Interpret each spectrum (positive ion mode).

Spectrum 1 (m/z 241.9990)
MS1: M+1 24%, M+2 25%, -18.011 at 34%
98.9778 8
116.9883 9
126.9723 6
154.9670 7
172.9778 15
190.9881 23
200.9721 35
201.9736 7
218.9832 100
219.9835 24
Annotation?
Reads as inorganic or metal-containing ion. (p = 0.80). RT 261 s. Energy setting: 40.

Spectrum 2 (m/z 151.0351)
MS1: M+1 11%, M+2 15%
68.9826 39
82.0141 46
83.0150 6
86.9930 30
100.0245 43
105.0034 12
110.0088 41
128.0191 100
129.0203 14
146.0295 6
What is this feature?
Probably not a sample metabolite as such: magnesium adduct ion, MgC5H7N2O2+. (p = 0.79). RT 262 s. Energy setting: 40.

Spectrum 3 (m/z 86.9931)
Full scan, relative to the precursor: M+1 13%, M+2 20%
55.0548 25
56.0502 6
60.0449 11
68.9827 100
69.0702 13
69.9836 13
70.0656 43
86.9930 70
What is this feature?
Neutral losses: H2O to 68.9827. RT 262 s. Energy setting: 40.

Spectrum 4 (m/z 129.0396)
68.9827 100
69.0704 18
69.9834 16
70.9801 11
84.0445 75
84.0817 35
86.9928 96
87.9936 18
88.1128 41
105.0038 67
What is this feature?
Probably not a sample metabolite as such: magnesium adduct ion, MgC4H9O3+. (p = 0.75) The spectrum may be mixed. RT 262 s. Energy setting: 40.

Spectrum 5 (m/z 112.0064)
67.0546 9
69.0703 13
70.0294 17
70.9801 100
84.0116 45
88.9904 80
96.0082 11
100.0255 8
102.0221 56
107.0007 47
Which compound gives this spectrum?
Probably not a sample metabolite as such: calcium adduct ion, CaC3H6NO+. (p = 0.65). RT 262 s. Energy setting: 40.

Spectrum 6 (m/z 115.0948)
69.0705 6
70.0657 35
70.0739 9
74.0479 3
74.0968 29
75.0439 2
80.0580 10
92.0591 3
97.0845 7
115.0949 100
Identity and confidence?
Neutral losses: H2O to 97.0845, H2O + NH3 to 80.0580, CH3NO to 70.0739. RT 262 s. Energy setting: 40.

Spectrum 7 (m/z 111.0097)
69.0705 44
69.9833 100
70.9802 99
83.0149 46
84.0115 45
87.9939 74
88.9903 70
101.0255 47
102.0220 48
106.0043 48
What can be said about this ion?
Neutral losses: CO to 83.0149. The spectrum may be mixed. RT 262 s. Energy setting: 40.

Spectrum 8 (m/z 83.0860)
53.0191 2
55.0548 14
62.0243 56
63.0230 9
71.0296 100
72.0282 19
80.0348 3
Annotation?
Fragments with one fitting formula: 55.0548 C4H7+. The spectrum may be mixed. RT 262 s. Energy setting: 40.

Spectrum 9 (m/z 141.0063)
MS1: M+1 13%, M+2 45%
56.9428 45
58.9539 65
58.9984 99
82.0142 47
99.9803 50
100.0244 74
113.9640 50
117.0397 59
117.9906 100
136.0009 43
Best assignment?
Probably not a sample metabolite as such: magnesium adduct ion, MgC4H6N2Cl+. (p = 0.73). RT 262 s. Energy setting: 40.

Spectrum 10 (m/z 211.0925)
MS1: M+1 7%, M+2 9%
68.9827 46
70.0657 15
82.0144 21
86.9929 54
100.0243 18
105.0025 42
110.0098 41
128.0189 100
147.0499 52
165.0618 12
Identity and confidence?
Not annotated. RT 262 s. Energy setting: 40.

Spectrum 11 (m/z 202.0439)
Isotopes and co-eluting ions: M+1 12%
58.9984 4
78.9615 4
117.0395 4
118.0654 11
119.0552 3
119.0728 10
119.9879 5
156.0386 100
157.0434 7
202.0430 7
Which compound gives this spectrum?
Composition C9H11ClNO2+; not identified further. The selected precursor is its M+2 isotope peak. RT 262 s. Energy setting: 40.

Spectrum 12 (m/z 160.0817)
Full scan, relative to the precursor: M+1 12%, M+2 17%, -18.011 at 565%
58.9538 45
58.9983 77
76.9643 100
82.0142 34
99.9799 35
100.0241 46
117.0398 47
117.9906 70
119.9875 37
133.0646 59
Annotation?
Probably not a sample metabolite as such: magnesium adduct ion, MgC5H14NO3+. (p = 0.57). RT 262 s. Energy setting: 40.

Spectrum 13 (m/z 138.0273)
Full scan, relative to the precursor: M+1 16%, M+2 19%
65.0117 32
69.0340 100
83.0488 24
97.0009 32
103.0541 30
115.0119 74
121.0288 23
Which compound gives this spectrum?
Fragments with one fitting formula: 69.0340 C4H5O+. RT 262 s. Energy setting: 40.

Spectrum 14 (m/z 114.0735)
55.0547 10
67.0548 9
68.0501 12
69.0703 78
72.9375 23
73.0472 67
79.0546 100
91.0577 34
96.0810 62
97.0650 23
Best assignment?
Not annotated. The spectrum may be mixed. RT 262 s. Energy setting: 40.

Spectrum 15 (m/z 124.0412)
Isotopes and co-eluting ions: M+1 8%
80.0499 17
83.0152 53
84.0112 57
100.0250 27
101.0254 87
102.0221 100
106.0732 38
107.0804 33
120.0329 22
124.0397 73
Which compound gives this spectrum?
Fragments with one fitting formula: 80.0499 C5H6N+. RT 263 s. Energy setting: 40.

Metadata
Organism or sample type: Homo sapiens
Mass spectrometer: Thermo Orbitrap Exploris 120
Run details: material: whole blood; method: positive ion mode, C18; chromatography: Reversed phase; ACQUITY UPLC BEH C18 (100 x 2.1mm,1.7um)
Dataset: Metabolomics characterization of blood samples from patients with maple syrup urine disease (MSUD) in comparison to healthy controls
